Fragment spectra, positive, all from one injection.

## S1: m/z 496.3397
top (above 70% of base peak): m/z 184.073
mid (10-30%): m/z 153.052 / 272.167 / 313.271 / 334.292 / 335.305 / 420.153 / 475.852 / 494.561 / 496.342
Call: Best ion formula, uncertain: C24H51NO7P+. A better scan would help confirm this. Estimated probability 0.68. It comes off at 335 s.
Peaks:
  184.073 C5H15NO4P+
  313.271 C19H37O3+
  334.292 C18H40NO4+
  496.342 C24H51NO7P+ precursor

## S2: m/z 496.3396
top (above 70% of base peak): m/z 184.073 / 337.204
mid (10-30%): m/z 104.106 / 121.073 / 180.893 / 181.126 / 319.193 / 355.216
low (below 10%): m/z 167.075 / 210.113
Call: Best ion formula, uncertain: C24H51NO7P+. A better scan would help confirm this. It comes off at 344 s.

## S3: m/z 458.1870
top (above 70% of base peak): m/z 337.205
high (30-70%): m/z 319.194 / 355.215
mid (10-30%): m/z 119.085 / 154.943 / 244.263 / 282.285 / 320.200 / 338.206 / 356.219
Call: Fragments with one fitting formula: 119.085 C9H11+. It comes off at 344 s.

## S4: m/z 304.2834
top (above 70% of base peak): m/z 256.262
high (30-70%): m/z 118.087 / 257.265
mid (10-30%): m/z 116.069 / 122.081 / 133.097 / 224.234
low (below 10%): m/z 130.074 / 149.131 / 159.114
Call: Best ion formula, uncertain: C17H38NO3+. Estimated probability 0.84. It comes off at 350 s.
Peaks:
  116.069 C5H10NO2+
  118.087 C5H12NO2+
  122.081 C4H12NO3+
  256.262 C16H34NO+

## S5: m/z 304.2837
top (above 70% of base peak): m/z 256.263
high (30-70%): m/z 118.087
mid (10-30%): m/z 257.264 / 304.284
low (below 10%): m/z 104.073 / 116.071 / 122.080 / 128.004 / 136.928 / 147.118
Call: Best ion formula, uncertain: C17H38NO3+. Estimated probability 0.72. It comes off at 351 s.
Peaks:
  116.071 C5H10NO2+
  122.080 C4H12NO3+
  256.263 C16H34NO+
  304.284 C17H38NO3+ precursor

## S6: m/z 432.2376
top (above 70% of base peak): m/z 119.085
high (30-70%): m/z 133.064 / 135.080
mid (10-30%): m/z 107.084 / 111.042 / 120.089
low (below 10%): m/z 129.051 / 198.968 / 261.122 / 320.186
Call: Best ion formula, uncertain: C24H34NO6+. Estimated probability 0.60. It comes off at 353 s.
Peaks:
  119.085 C9H11+
  133.064 C9H9O+
  135.080 C9H11O+
  320.186 C18H26NO4+

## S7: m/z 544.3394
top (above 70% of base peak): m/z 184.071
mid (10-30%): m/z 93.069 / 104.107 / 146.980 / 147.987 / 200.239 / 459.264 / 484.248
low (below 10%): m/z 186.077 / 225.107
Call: Best ion formula, uncertain: C28H51NO7P+. Class: Glycerophospholipids. Estimated probability 0.58. It comes off at 354 s.
Peaks:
  93.069 C7H9+
  104.107 C5H14NO+
  184.071 C9H12O4+•
  459.264 C27H40O4P+

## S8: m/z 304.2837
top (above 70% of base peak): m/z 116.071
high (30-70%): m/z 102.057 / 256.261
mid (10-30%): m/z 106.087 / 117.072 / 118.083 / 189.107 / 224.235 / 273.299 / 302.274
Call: Best ion formula, uncertain: C17H38NO3+. Some main peaks are unassigned, so the spectrum may be mixed. It comes off at 360 s.

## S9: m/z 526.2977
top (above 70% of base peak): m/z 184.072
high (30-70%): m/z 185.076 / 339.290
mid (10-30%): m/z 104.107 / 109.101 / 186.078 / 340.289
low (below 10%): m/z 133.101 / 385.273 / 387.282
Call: Fragments with one fitting formula: 133.101 C10H13+, 109.101 C8H13+, 104.107 C5H14NO+. It comes off at 377 s.

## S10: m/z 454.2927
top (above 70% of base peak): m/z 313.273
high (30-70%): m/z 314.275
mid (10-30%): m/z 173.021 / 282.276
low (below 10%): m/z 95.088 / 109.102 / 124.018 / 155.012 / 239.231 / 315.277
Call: Ion formula C21H45NO7P+; adduct and structure open. Class: Glycerophospholipids. A better scan would help confirm this. Estimated probability 0.95. It comes off at 395 s.
Peaks:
  109.102 C8H13+
  173.021 C3H10O6P+
  313.273 C19H37O3+

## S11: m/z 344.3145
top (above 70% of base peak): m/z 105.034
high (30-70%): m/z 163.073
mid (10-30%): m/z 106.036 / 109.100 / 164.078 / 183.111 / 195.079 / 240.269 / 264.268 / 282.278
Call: Best ion formula, uncertain: C20H42NO3+. Some main peaks are unassigned, so the spectrum may be mixed. It comes off at 397 s.

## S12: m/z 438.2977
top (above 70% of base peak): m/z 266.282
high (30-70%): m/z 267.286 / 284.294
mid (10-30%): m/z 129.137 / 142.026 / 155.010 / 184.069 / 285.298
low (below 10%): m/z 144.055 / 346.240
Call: Tentatively the lipid LPE O-16:1 (C21H44NO6P, [M+H]+). Estimated probability 0.58. It comes off at 402 s.
Peaks:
  142.026 C2H9NO4P+
  155.010 C3H8O5P+
  266.282 C18H36N+
  284.294 C18H38NO+

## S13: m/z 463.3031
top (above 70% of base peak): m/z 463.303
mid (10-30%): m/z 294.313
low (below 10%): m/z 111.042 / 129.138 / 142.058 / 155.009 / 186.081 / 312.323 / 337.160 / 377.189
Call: Fragments with one fitting formula: 129.138 C7H17N2+. It comes off at 428 s.

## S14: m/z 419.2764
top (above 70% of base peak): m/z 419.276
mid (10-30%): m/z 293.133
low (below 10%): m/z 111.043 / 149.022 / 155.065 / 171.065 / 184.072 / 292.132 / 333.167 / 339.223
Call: Best ion formula, uncertain: C25H39O5+. It comes off at 430 s.

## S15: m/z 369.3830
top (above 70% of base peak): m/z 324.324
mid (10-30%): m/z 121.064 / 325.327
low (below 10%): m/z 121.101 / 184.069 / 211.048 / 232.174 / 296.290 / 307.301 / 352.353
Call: Best ion formula, uncertain: C23H49N2O+. Estimated probability 0.87. It comes off at 433 s.
Structure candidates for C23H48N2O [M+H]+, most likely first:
  Stearamidopropyl dimethylamine, CCCCCCCCCCCCCCCCCC(=O)NCCCN(C)C (24%)
  N-[3-(dimethylamino)propyl]-16-methylheptadecanamide, CC(C)CCCCCCCCCCCCCCC(=O)NCCCN(C)C (6%)
  none of these (70%)
Peaks:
  121.101 C9H13+
  324.324 C21H42NO+

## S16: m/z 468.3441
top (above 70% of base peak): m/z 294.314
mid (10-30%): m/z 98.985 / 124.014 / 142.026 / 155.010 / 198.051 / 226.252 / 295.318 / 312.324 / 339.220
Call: Likely the lipid LPE O-18:0 (C23H50NO6P, [M+H]+). A better scan would help confirm this. Estimated probability 0.74. It comes off at 437 s.
Peaks:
  98.985 H4O4P+
  124.014 C2H7NO3P+
  142.026 C2H9NO4P+
  155.010 C3H8O5P+
  198.051 C5H13NO5P+
  226.252 C15H32N+
  294.314 C20H40N+
  312.324 C20H42NO+

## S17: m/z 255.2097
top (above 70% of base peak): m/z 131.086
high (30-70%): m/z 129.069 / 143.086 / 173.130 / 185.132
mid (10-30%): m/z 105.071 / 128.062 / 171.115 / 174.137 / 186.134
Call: Best ion formula, uncertain: C19H27+. A better scan would help confirm this. It comes off at 438 s.

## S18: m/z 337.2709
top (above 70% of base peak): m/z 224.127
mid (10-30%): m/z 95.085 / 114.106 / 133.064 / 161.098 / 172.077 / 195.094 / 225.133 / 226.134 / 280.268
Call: Fragments with one fitting formula: 95.085 C7H11+. It comes off at 456 s.

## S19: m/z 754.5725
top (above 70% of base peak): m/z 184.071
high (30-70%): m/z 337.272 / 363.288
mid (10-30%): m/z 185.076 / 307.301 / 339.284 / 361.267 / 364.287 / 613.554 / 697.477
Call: Best ion formula, uncertain: C43H81NO7P+. Estimated probability 0.72. It comes off at 473 s.
Peaks:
  184.071 C5H15NO4P+
  307.301 C21H39O+
  337.272 C21H37O3+
  363.288 C23H39O3+
  613.554 C41H73O3+

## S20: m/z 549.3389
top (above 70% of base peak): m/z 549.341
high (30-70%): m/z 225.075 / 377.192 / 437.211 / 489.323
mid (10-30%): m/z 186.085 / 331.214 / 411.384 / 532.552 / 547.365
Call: Best ion formula, uncertain: C29H50NaO8+. A better scan would help confirm this. Estimated probability 0.66. It comes off at 511 s.
Peaks:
  225.075 C11H13O5+
  377.192 C19H30NaO6+
  437.211 C21H34NaO8+
  489.323 C29H45O6+
  549.341 C29H50NaO8+ precursor

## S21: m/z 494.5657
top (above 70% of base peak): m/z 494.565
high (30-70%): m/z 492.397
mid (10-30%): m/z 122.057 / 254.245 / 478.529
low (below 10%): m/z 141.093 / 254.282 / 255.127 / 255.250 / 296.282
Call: Best ion formula, uncertain: C34H72N+. A better scan would help confirm this. It comes off at 526 s.

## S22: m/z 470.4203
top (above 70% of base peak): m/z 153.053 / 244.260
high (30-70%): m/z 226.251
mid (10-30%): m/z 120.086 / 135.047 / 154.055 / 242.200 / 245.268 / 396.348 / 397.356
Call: Best ion formula, uncertain: C28H56NO4+. A better scan would help confirm this. Some main peaks are unassigned, so the spectrum may be mixed. It comes off at 529 s.

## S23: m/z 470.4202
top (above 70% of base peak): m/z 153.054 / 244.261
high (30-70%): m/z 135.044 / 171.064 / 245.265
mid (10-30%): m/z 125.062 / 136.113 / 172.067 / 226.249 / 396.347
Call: Best ion formula, uncertain: C28H56NO4+. A better scan would help confirm this. It comes off at 536 s.

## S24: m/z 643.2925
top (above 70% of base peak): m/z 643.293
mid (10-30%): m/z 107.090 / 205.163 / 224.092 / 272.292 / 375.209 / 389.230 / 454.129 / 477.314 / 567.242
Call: Best ion formula, uncertain: C33H50NaO7P2+. Another ion of the same compound would help confirm this. It comes off at 542 s.

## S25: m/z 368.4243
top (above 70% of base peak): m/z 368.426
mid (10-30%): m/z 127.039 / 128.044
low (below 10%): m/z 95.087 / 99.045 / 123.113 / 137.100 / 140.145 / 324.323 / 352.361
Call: Best ion formula, uncertain: C25H54N+. A better scan would help confirm this. It comes off at 548 s.

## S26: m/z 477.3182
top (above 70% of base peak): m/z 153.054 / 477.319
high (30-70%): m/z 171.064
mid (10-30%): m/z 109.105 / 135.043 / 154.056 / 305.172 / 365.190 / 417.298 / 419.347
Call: Best ion formula, uncertain: C28H45O6+. Estimated probability 0.82. It comes off at 551 s.
Peaks:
  135.043 C8H7O2+
  153.054 C8H9O3+
  171.064 C8H11O4+
  305.172 C18H25O4+
  417.298 C26H41O4+
  477.319 C28H45O6+ precursor

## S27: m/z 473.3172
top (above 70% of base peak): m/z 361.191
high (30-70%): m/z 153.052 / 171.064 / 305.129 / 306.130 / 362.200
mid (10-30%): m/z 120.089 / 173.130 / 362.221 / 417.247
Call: Ion formula C29H46O3P+; adduct and structure open. A better scan would help confirm this. Some main peaks are unassigned, so the spectrum may be mixed. It comes off at 558 s.

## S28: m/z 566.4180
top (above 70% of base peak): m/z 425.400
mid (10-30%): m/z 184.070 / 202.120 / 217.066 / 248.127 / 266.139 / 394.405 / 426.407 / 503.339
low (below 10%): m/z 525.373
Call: Best ion formula, uncertain: C29H61NO7P+. A better scan would help confirm this. Estimated probability 0.73. It comes off at 558 s.
Peaks:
  248.127 C14H18NO3+
  266.139 C14H20NO4+
  394.405 C26H52NO+
  425.400 C27H53O3+

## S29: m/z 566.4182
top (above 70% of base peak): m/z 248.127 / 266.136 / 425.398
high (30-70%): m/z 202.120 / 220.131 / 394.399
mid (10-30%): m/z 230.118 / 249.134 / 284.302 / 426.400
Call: Best ion formula, uncertain: C29H61NO7P+. A better scan would help confirm this. Estimated probability 0.74. It comes off at 561 s.
Peaks:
  202.120 C13H16NO+
  220.131 C13H18NO2+
  230.118 C14H16NO2+
  248.127 C14H18NO3+
  266.136 C14H20NO4+
  425.398 C27H53O3+

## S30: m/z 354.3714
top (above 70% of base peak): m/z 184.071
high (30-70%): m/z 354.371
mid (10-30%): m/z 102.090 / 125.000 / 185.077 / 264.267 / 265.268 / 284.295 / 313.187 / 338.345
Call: No annotation. It comes off at 575 s.

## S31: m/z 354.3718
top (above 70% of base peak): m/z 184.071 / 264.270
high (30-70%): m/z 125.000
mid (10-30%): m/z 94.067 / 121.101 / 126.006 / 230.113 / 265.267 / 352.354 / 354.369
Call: Fragments with one fitting formula: 121.101 C9H13+. It comes off at 590 s.

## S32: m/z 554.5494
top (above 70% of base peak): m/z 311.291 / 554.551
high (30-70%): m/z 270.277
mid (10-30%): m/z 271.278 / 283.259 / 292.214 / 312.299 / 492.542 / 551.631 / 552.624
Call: Tentative formulas, best first: C35H72NO3+ (46% of fragment height). It comes off at 606 s.

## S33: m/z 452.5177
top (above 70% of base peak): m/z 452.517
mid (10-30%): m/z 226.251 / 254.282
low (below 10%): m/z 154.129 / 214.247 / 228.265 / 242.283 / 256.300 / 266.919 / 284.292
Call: Best ion formula, uncertain: C31H66N+. A better scan would help confirm this. It comes off at 607 s.

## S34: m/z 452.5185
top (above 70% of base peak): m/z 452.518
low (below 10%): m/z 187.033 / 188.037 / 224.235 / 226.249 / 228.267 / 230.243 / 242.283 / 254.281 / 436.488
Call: Best ion formula, uncertain: C31H66N+. A better scan would help confirm this. It comes off at 612 s.

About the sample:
Sample origin: Homo sapiens
Instrument: maXis
Study design: Sputum from cystic fibrosis patients was cultured at different pH values (5 to 8.5) to see how pH changes the sputum metabolome. Each patient sample is compared across the pH series, with uncultured sputum and a control series (Con) also included.
Run details: material: cystic fibrosis sputum; treatment: culture in medium at set pH; clinical group: cystic fibrosis; dose: pH 6
Project: WinCF pH Experiment Dec 2015
Keywords: Cystic Fibrosis
